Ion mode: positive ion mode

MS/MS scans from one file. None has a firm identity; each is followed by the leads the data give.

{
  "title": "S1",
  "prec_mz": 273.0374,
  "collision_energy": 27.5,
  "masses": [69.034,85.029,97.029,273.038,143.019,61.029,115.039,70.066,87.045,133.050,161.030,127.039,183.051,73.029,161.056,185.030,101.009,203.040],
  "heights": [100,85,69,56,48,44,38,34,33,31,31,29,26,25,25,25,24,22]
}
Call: Fragments with one fitting formula: 127.039 C6H7O3+, 115.039 C5H7O3+, 97.029 C5H5O2+, 87.045 C4H7O2+, 85.029 C4H5O2+, 73.029 C3H5O2+.

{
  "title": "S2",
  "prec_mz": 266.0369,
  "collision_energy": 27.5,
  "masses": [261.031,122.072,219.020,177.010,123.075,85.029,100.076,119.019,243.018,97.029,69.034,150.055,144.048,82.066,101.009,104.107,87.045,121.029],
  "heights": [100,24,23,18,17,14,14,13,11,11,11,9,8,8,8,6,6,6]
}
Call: Unknown.

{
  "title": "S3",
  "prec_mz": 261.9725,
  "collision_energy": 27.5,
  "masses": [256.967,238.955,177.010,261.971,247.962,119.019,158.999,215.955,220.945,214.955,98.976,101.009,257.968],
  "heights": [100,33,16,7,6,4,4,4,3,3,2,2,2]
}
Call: Likely inorganic or metal-containing ion. Confidence 0.80.

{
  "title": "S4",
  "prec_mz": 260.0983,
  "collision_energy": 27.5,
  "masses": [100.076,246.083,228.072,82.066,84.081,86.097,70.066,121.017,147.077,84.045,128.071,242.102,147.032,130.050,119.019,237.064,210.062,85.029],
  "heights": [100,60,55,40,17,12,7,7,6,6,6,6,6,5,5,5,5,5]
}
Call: Precursor loses CH4O to 228.072. Fragments with one fitting formula: 147.077 C5H11N2O3+.

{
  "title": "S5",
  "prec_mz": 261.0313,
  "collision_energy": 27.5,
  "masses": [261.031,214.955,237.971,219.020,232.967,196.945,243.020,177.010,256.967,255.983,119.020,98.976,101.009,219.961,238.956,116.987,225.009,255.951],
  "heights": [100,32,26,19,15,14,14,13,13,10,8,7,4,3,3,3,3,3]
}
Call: Precursor loses H2O to 243.020, C2H2O to 219.020.

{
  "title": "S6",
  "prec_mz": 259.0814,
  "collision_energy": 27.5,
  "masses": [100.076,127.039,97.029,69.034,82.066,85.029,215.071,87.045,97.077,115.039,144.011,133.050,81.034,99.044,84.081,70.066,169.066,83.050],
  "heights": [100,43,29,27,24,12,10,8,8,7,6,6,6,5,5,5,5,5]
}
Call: Tentative composition C11H15O7+.

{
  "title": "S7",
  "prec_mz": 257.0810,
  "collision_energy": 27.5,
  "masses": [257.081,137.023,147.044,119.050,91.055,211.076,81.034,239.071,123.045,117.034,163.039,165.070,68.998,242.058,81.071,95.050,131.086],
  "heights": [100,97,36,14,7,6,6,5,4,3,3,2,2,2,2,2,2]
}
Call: [M+H]+ of C15H12O4; probably isoliquiritigenin, O=C(C=Cc1ccc(O)cc1)c1ccc(O)cc1O or a near isomer. Confidence 0.86.
Possible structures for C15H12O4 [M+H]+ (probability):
- isoliquiritigenin, O=C(C=Cc1ccc(O)cc1)c1ccc(O)cc1O: 0.42
- Liquiritigenin, O=C1CC(c2ccc(O)cc2)Oc2cc(O)ccc21: 0.12
- other: 0.46
Peak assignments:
- 257.081 C15H13O4+ (precursor)
- 239.071 C15H11O3+
- 211.076 C14H11O2+
- 147.044 C9H7O2+
- 137.023 C7H5O3+
- 123.045 C7H7O2+
- 119.050 C8H7O+
- 91.055 C7H7+
- 81.034 C5H5O+

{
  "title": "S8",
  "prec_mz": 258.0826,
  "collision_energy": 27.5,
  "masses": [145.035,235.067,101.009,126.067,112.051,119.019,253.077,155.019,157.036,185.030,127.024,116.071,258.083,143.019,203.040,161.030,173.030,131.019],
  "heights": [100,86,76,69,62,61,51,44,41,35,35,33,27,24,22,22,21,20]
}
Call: Fragments with one fitting formula: 126.067 C5H8N3O+, 112.051 C4H6N3O+.

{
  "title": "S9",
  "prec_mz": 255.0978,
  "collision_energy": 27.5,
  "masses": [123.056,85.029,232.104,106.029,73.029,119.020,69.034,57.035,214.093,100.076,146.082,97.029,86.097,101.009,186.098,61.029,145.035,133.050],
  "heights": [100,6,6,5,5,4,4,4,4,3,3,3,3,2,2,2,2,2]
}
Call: Likely Nicotinamide riboside, NC(=O)c1ccc[n+](C2OC(CO)C(O)C2O)c1 (C11H15N2O5, [M]+). Likely class: Organooxygen compounds. Confidence 0.90.
Possible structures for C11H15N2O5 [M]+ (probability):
- Nicotinamide riboside, NC(=O)c1ccc[n+](C2OC(CO)C(O)C2O)c1: 0.90
- other: 0.10
Peak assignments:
- 123.056 C6H7N2O+
- 106.029 C6H4NO+
- 85.029 C4H5O2+
- 73.029 C3H5O2+
- 69.034 C4H5O+

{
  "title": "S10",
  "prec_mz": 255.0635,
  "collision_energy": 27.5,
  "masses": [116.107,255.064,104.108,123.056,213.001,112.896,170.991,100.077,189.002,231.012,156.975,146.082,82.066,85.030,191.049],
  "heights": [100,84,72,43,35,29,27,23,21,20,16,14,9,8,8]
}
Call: Fragments with one fitting formula: 146.082 C6H12NO3+, 123.056 C6H7N2O+, 116.107 C6H14NO+, 104.108 C5H14NO+. Possible markers: 104.108 (choline).

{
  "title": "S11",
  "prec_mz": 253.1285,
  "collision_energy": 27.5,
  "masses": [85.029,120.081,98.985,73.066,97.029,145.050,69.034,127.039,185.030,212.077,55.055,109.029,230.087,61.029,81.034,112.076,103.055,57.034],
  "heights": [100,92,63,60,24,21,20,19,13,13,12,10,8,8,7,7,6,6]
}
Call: Precursor loses C6H12O6 to 73.066. Fragments with one fitting formula: 120.081 C8H10N+, 112.076 C6H10NO+. Possible markers: 120.081 (phenylalanine immonium).

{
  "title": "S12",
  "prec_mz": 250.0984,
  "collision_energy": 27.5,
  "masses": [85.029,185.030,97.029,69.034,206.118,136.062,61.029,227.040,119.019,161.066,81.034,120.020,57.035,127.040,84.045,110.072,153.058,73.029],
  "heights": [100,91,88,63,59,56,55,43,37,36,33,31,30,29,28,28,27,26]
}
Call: Fragments with one fitting formula: 110.072 C5H8N3+, 84.045 C4H6NO+. Possible markers: 110.072 (histidine immonium), 84.045 (glutamate or glutamine fragment).

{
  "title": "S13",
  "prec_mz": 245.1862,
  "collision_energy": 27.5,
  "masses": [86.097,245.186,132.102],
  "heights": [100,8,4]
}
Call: Tentatively Leucylleucine, CC(C)CC(N)C(=O)NC(CC(C)C)C(=O)O or a related isomer (C12H24N2O3, [M+H]+). Confidence 0.53.
Possible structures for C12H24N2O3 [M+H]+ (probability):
- Leucylleucine, CC(C)CC(N)C(=O)NC(CC(C)C)C(=O)O: 0.53
- H-Leu-Ile-OH, CCC(C)C(NC(=O)C(N)CC(C)C)C(=O)O: 0.07
- H-Ile-Leu-OH, CCC(C)C(N)C(=O)NC(CC(C)C)C(=O)O: 0.04
- other: 0.36
Peak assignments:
- 245.186 C12H25N2O3+ (precursor)
- 86.097 C5H12N+

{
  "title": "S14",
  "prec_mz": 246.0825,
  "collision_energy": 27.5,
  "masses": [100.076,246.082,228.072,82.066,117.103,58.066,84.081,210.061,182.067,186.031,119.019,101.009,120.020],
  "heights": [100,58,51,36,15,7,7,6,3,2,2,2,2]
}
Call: Precursor loses H2O to 228.072.

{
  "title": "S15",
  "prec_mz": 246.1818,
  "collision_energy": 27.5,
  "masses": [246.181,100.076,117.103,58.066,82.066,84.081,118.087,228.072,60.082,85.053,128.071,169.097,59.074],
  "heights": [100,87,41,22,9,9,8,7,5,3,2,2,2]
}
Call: C11H24N3O3+; most likely C11H24N3O3 as [M]+. No structure assigned. Confidence 0.70.
Possible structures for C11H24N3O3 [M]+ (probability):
- C[N+](C)(C)CC(=O)NCCCCC(N)C(=O)O: 0.22
- C[N+](C)(C)CC(=O)NC(CCCCN)C(=O)O (in silico): 0.12
- other: 0.66
Peak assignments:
- 246.181 C11H24N3O3+ (precursor)
- 118.087 C5H12NO2+
- 117.103 C5H13N2O+
- 100.076 C5H10NO+
- 84.081 C5H10N+
- 82.066 C5H8N+
- 60.082 C3H10N+
- 58.066 C3H8N+
